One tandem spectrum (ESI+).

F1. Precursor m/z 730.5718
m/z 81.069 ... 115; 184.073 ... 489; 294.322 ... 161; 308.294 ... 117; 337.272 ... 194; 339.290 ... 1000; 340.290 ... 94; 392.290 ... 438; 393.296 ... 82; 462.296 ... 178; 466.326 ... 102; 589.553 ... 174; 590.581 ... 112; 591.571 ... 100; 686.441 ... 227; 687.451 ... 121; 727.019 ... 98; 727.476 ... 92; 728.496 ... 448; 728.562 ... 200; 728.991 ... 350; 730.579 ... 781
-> Best ion formula, uncertain: C41H81NO7P+. Likely class: Glycerophospholipids. Retention time: 14.4 min.
Peaks: 81.069: C6H9+; 308.294: C20H38NO+; 337.272: C21H37O3+; 339.290: C21H39O3+; 392.290: C20H43NO4P+; 462.296: C23H45NO6P+; 466.326: C23H49NO6P+; 589.553: C39H73O3+ loss of C2H8NO4P; 591.571: C39H75O3+ loss of C2H6NO4P; 730.579: C41H81NO7P+ precursor

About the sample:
Organism: Homo sapiens
Acquired on: maXis
Sample: a blank or control run
Study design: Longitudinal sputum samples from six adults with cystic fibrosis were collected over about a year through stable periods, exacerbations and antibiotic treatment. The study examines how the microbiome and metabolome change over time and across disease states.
This injection: method: Bruker maXis Impact II, C18 reversed-phase LC-MS/MS; clinical group: cystic fibrosis; material: sputum; extract: ethyl acetate and methanol
Study: Longitudinal CF Sputum Samples
Tags: Cystic Fibrosis
